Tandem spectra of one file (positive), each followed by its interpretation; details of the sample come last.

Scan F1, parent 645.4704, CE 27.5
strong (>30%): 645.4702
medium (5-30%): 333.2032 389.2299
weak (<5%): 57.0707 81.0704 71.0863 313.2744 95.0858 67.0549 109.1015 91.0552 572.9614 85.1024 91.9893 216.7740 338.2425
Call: Main product ions: 389.2299 C21H34NaO5+, 333.2032 C18H30NaO4+, 81.0704 C6H9+, 57.0707 C4H9+. Likely formula C37H66O7 ([M+Na]+, ion C37H66NaO7+). Estimated probability 0.72.

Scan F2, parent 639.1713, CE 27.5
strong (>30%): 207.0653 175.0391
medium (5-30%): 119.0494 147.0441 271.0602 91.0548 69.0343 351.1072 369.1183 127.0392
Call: Assigned ions: 207.0653 C11H11O4+, 175.0391 C10H7O3+, 147.0441 C9H7O2+, 119.0494 C8H7O+. Tentatively COc1cc(C=CC(=O)OC2C(c3c(O)cc4oc(-c5ccc(O)cc5)cc(=O)c4c3O)OC(CO)C(O)C2O)cc(OC)c1O or a related isomer (C32H30O14, [M+H]+). Class: Flavonoids. Estimated probability 0.52.
Ranked candidates for C32H30O14 [M+H]+: COc1cc(C=CC(=O)OC2C(c3c(O)cc4oc(-c5ccc(O)cc5)cc(=O)c4c3O)OC(CO)C(O)C2O)cc(OC)c1O (0.44); COc1cc(C=CC(=O)Oc2cc3oc(-c4ccc(O)cc4)cc(=O)c3c(O)c2C2OC(CO)C(O)C(O)C2O)cc(OC)c1O (0.04); something else (0.52)

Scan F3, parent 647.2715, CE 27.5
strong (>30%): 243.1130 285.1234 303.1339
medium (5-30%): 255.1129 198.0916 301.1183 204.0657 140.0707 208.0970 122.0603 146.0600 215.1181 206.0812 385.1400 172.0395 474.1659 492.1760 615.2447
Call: Losses from the precursor: CH4O to 615.2447. Peaks explained: 303.1339 C16H19N2O4+, 301.1183 C16H17N2O4+, 285.1234 C16H17N2O3+, 255.1129 C15H15N2O2+, 243.1130 C14H15N2O2+, 198.0916 C13H12NO+. Best ion formula, uncertain: C34H39N4O9+. Estimated probability 0.81.

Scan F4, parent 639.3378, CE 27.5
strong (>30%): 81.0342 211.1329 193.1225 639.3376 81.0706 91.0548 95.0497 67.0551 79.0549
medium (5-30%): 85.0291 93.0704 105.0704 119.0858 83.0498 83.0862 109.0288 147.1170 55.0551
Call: Peaks explained: 211.1329 C12H19O3+, 81.0342 C5H5O+. Best ion formula, uncertain: C33H51O12+. Estimated probability 0.81.

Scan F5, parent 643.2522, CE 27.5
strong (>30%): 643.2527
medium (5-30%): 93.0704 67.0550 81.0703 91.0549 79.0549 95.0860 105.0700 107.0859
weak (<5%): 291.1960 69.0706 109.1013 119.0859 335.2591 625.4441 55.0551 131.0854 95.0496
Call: Small ions: 107.0859 C8H11+, 105.0700 C8H9+, 95.0860 C7H11+, 93.0704 C7H9+, 81.0703 C6H9+.

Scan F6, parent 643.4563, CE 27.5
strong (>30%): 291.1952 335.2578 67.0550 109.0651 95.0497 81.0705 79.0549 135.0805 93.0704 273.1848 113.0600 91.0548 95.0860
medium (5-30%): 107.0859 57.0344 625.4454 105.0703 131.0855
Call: Losses from the precursor: H2O to 625.4454. Best ion formula, uncertain: C39H63O7+. Estimated probability 0.89.

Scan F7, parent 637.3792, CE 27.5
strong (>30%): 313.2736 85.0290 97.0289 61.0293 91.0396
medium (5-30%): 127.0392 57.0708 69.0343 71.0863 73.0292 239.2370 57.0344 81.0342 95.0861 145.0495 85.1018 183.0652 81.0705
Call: Losses from the precursor: C12H20O10 to 313.2736. Assigned ions: 313.2736 C19H37O3+, 97.0289 C5H5O2+, 85.0290 C4H5O2+. Best ion formula, uncertain: C31H57O13+.

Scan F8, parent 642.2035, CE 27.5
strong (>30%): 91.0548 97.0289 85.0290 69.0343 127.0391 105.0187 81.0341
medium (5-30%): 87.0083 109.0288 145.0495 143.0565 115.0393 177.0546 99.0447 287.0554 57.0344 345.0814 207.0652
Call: Main product ions: 97.0289 C5H5O2+, 91.0548 C7H7+, 85.0290 C4H5O2+, 69.0343 C4H5O+. Likely formula C28H32O16 ([M+NH4]+, ion C28H36NO16+). Estimated probability 0.86.

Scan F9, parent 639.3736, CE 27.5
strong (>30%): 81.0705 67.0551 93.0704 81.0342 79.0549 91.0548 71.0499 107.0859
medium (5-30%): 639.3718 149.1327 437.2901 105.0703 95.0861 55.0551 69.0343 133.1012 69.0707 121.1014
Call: Small ions: 149.1327 C11H17+, 107.0859 C8H11+, 105.0703 C8H9+, 93.0704 C7H9+, 91.0548 C7H7+. Often a marker: 91.0548 (benzyl or tropylium); isomers are possible.

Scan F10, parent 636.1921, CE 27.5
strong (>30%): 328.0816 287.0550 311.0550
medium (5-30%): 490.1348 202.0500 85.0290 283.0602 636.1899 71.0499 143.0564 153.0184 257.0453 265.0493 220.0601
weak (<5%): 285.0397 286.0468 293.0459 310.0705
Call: Losses from the precursor: C6H10O4 to 490.1348. Fragments: 490.1348 C23H24NO11+, 328.0816 C17H14NO6+, 311.0550 C17H11O6+, 287.0550 C15H11O6+. Likely formula C29H33NO15 ([M+H]+, ion C29H34NO15+). Estimated probability 0.74.

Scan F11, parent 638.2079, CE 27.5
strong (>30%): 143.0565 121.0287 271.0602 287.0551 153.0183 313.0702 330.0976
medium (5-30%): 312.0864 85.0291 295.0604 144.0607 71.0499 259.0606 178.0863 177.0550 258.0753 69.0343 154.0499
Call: Peaks explained: 330.0976 C17H16NO6+, 313.0702 C17H13O6+, 287.0551 C15H11O6+, 271.0602 C15H11O5+, 153.0183 C7H5O4+, 121.0287 C7H5O2+. Best ion formula, uncertain: C29H36NO15+. Estimated probability 0.83.

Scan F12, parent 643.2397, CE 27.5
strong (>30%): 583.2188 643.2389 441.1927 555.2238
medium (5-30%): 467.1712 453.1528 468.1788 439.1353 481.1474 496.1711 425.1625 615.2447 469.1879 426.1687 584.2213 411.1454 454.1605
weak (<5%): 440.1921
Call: Losses from the precursor: CO to 615.2447, C2H4O2 to 583.2188. Assigned ions: 583.2188 C32H31N4O7+, 555.2238 C31H31N4O6+, 496.1711 C25H26N3O8+, 441.1927 C26H25N4O3+. Best ion formula, uncertain: C34H35N4O9+. Estimated probability 0.81.

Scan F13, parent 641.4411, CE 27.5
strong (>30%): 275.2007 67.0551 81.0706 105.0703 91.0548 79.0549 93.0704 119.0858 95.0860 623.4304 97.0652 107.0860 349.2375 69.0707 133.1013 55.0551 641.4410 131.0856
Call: Losses from the precursor: H2O to 623.4304. Assigned ions: 275.2007 C18H27O2+, 81.0706 C6H9+, 67.0551 C5H7+. Likely formula C39H60O7 ([M+H]+, ion C39H61O7+). Estimated probability 0.70.
Ranked candidates for C39H60O7 [M+H]+: CCC=CCC1C(=O)C=CC1CCCCCCCC(=O)OCC(CO)OC(=O)CCCCCCCC1C=CC(=O)C1CC=CCC (in silico) (0.13); CCC=CCC1C(=O)C=CC1CCCCCCCC(=O)OCC(O)COC(=O)CCCCCCCC1C=CC(=O)C1CC=CCC (in silico) (0.04); something else (0.83)

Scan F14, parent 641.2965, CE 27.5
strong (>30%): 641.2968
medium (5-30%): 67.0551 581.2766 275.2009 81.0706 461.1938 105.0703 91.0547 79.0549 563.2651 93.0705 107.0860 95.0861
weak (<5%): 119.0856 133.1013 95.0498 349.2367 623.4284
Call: Losses from the precursor: C2H4O2 to 581.2766. Peaks explained: 581.2766 C34H37N4O5+, 275.2009 C18H27O2+, 105.0703 C8H9+, 91.0547 C7H7+, 81.0706 C6H9+, 67.0551 C5H7+. Likely formula C36H40N4O7 ([M+H]+, ion C36H41N4O7+). Estimated probability 0.77.
Ranked candidates for C36H40N4O7 [M+H]+: CC(=O)OC(C)C1=C(C)c2cc3[nH]c(cc4[nH]c(cc5nc(cc1n2)C(C)=C5CCC(=O)O)c(CCC(=O)O)c4C)c(C)c3C(C)O (0.09); CCC1c2cc3[nH]c4c(c3C)C(=O)C(O)(C(=O)OC)c4c3nc(cc4[nH]c(cc(n2)C1C)c(C(C)=O)c4C)C(C)C3CCC(=O)OC (0.05); CC(=O)OC(C)c1c(C)c2cc3nc(cc4nc(cc5[nH]c(cc1[nH]2)c(C)c5C(C)O)C(C)=C4CCC(=O)O)C(CCC(=O)O)=C3C (in silico) (0.05); CC(O)=C1C2=NC(=Cc3[nH]c(c(CCC(=O)O)c3C)C=C3N=C(C=C4N=C1C(C(C)O)=C4C)C(C)=C3CCC(=O)O)C(C(C)O)=C2C (0.04); something else (0.77)

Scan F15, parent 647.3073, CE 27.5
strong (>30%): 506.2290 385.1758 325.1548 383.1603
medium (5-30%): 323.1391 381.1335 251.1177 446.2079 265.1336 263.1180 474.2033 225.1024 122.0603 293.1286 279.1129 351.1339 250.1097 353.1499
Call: Small ions: 122.0603 C7H8NO+. Formula candidates: C35H43N4O8+ 0.13.

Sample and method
Source given for the study: Wisteria sinensis
Instrument: Q Exactive
Dataset: Reference metabolome of Wisteria sinensis, several tissues, redundant spectra removed
